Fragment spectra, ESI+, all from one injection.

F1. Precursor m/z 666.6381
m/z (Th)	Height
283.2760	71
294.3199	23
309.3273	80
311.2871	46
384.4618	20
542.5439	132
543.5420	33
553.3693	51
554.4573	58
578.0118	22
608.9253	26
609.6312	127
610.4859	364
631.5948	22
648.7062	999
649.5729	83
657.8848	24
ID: Ion formula probably C42H84NO4+. This scan alone may not settle the call. Some main peaks are unassigned, so the spectrum may be mixed. RT 59.4 min.

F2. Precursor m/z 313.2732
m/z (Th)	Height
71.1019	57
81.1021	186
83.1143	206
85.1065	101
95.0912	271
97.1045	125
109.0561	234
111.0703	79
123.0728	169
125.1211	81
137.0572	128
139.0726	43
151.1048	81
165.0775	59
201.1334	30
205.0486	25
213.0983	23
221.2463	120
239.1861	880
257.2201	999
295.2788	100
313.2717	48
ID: Ion formula probably C19H37O3+. This scan alone may not settle the call. Some main peaks are unassigned, so the spectrum may be mixed. RT 60.1 min.

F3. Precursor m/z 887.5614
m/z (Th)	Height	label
282.9591	562
341.2590	58
343.3216	45	C21H43O3+
603.3463	51
605.6000	304	C44H77+
626.9382	23
627.5836	999
645.5326	51
869.6573	85
870.6238	50
ID: A weak lead: PI 38:4, C47H83O13P, [M+H]+. This scan alone may not settle the call. Estimated probability 0.66. RT 60.4 min.

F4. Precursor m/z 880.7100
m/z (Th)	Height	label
184.0067	450
283.0391	41
286.9451	80
579.6270	72
580.6090	28
599.5842	27
607.5788	35
621.5786	182	C40H77O4+
697.6007	36
739.7093	999	C47H96O3P+
793.5767	60
795.7692	33
798.6309	28
820.6472	86
821.6812	714	C50H94O6P+ loss of C2H5NO
822.6768	32
837.6282	39
862.6519	43
863.7103	34
ID: Composition C52H99NO7P+; not identified further. Likely class: Glycerophospholipids. This scan alone may not settle the call. Estimated probability 0.98. RT 60.3 min.

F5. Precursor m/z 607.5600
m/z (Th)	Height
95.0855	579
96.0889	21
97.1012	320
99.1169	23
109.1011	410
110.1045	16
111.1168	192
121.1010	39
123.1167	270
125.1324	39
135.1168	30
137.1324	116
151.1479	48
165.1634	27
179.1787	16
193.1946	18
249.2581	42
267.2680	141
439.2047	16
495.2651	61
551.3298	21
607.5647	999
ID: By mass alone: 151.1479 C11H19+, 137.1324 C10H17+, 135.1168 C10H15+, 125.1324 C9H17+, 123.1167 C9H15+, 121.1010 C9H13+, 111.1168 C8H15+, 109.1011 C8H13+, 97.1012 C7H13+, 95.0855 C7H11+. RT 60.1 min.

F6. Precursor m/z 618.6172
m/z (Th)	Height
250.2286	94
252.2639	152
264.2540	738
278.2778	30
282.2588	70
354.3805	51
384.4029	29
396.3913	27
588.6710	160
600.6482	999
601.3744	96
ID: Likely inorganic or metal-containing ion. Estimated probability 0.80. RT 59.5 min.

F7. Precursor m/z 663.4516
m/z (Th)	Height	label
551.3860	181
607.4287	999	C39H60O3P+ loss of C3H4O
608.0670	38
633.6987	30
644.7103	107
645.7005	149
ID: Tentatively Tris(2,4-di-tert-butylphenyl)phosphate, CC(C)(C)c1ccc(OP(=O)(Oc2ccc(C(C)(C)C)cc2C(C)(C)C)Oc2ccc(C(C)(C)C)cc2C(C)(C)C)c(C(C)(C)C)c1 or a related isomer (C42H63O4P, [M+H]+). This scan alone may not settle the call. Estimated probability 0.54. RT 60.6 min.
Structure candidates for C42H63O4P [M+H]+, most likely first: Tris(2,4-di-tert-butylphenyl)phosphate, CC(C)(C)c1ccc(OP(=O)(Oc2ccc(C(C)(C)C)cc2C(C)(C)C)Oc2ccc(C(C)(C)C)cc2C(C)(C)C)c(C(C)(C)C)c1 0.17; tris(2,5-ditert-butylphenyl) phosphate, CC(C)(C)c1ccc(C(C)(C)C)c(OP(=O)(Oc2cc(C(C)(C)C)ccc2C(C)(C)C)Oc2cc(C(C)(C)C)ccc2C(C)(C)C)c1 0.04; tris(2,6-ditert-butylphenyl) phosphate, CC(C)(C)c1cccc(C(C)(C)C)c1OP(=O)(Oc1c(C(C)(C)C)cccc1C(C)(C)C)Oc1c(C(C)(C)C)cccc1C(C)(C)C 0.03; other 0.76

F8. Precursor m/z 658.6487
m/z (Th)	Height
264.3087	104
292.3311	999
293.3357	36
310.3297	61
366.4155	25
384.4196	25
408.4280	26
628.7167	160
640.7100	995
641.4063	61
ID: Composition C44H84NO2+; not identified further. This scan alone may not settle the call. Some main peaks are unassigned, so the spectrum may be mixed. RT 60.1 min.

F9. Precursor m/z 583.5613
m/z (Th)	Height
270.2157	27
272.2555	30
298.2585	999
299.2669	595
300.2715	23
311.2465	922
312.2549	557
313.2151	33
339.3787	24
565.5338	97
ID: Ion formula probably C37H75O4+. This scan alone may not settle the call. RT 60.1 min.

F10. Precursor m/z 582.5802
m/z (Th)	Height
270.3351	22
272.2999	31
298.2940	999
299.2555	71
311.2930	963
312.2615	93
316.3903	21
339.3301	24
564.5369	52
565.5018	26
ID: Composition C37H76NO3+; not identified further. This scan alone may not settle the call. RT 60.3 min.

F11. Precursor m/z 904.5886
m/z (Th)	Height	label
184.0453	999	C4H10NO7+
309.3676	31
575.5921	20
579.4263	21
592.5682	59	C38H74NO3+
594.6335	36
603.6525	121
604.7102	20
605.5844	155	C40H77O3+
646.6339	22
721.6861	55
763.9396	80
768.6818	271
782.7454	23
787.7438	37
817.5560	55	C44H82O11P+ loss of C3H5NO2
819.5172	48	C46H76O10P+ loss of CH11NO3
822.8026	22
844.6466	35
845.7956	197
886.8168	146
887.8276	173
ID: Ion formula probably C47H87NO13P+. Estimated probability 0.76. RT 59.4 min.

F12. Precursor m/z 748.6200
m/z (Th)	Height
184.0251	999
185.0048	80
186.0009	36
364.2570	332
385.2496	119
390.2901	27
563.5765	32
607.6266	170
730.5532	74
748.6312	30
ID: Ion formula probably C42H87NO7P+. This scan alone may not settle the call. RT 59.3 min.

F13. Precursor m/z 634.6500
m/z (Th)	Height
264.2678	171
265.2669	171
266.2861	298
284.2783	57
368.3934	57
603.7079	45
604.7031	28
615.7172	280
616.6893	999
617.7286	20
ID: Ion formula probably C42H84NO2+. This scan alone may not settle the call. Some main peaks are unassigned, so the spectrum may be mixed. RT 60.7 min.

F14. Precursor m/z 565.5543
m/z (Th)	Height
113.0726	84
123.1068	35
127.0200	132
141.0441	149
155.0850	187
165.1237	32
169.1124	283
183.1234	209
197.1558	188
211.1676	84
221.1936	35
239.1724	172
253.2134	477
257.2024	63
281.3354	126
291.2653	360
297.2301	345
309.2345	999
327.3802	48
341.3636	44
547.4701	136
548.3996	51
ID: Ion formula probably C37H73O3+. This ion alone may not settle the call. Some main peaks are unassigned, so the spectrum may be mixed. RT 59.9 min.

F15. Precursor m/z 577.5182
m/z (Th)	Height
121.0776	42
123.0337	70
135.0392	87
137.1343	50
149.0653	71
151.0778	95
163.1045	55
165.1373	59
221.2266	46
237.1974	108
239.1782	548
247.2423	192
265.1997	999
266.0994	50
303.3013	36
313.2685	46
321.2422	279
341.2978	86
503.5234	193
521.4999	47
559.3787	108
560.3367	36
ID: Ion formula probably C37H69O4+. RT 60.3 min.

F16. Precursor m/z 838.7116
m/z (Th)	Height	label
292.2980	40
384.4120	21
646.7398	66
653.6585	40	C46H85O+
658.7211	999	C46H92N+
659.4677	36
660.7006	107	C45H90NO+
676.6890	418	C49H88+•
677.5132	21
778.6840	36
779.6541	28
ID: C50H96NO8+; most likely C50H95NO8 as [M+H]+. No structure assigned. Likely class: Sphingolipids. This scan alone may not settle the call. Estimated probability 0.91. RT 59.8 min.

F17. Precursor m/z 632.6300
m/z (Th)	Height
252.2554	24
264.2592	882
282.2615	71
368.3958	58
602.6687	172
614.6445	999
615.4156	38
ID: Ion formula probably C42H82NO2+. This scan alone may not settle the call. Some main peaks are unassigned, so the spectrum may be mixed. RT 60.5 min.

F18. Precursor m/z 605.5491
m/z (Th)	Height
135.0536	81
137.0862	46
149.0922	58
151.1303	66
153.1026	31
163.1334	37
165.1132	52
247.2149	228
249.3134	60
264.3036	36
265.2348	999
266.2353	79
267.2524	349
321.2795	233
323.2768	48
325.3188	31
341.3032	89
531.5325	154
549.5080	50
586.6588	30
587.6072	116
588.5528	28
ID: Composition C39H73O4+; not identified further. This scan alone may not settle the call. RT 60.1 min.

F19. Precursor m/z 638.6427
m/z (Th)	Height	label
95.0855	27
109.1010	20
266.2839	205	C18H36N+
267.2872	26
268.3006	66	C18H38N+
270.2785	22
284.2944	358	C18H38NO+
302.3049	68	C18H40NO2+
354.3725	201	C23H48NO+
602.6223	66	C41H80NO+ loss of 2 H2O
620.6329	999	C41H82NO2+ loss of H2O
ID: Probably Cer 41:0;O2, C41H83NO3, as [M+H]+. Estimated probability 0.82. RT 60.5 min.

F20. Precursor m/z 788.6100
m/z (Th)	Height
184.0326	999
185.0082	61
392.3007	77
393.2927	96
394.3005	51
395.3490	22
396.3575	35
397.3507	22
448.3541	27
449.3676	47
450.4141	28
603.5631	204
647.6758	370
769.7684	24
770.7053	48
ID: Ion formula probably C44H87NO8P+. This scan alone may not settle the call. RT 59.8 min.

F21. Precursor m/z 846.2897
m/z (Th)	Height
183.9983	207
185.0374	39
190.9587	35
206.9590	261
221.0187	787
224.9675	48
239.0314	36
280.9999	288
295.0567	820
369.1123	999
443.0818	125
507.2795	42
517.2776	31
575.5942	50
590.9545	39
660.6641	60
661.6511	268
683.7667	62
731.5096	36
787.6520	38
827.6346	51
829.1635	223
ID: Likely siloxane background ion. This scan alone may not settle the call. Estimated probability 0.93. RT 60.4 min.

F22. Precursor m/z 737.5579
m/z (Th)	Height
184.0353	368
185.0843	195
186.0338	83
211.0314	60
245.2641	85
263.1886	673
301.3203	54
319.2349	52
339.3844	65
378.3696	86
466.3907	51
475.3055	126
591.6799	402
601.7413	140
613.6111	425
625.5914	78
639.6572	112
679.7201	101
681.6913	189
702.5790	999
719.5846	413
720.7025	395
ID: Ion formula probably C42H78N2O6P+. This scan alone may not settle the call. Some main peaks are unassigned, so the spectrum may be mixed. RT 60.4 min.

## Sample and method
Organism: Homo sapiens
Acquired on: LTQ Orbitrap Velos
Preparation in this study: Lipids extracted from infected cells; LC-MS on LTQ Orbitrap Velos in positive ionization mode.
Material: cells
Method: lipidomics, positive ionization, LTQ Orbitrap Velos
Strain: 2B4
Time: 48 h post-infection
Dose: MOI 5
Treatment: icSARS-CoV delta ORF6 mutant infection
Study: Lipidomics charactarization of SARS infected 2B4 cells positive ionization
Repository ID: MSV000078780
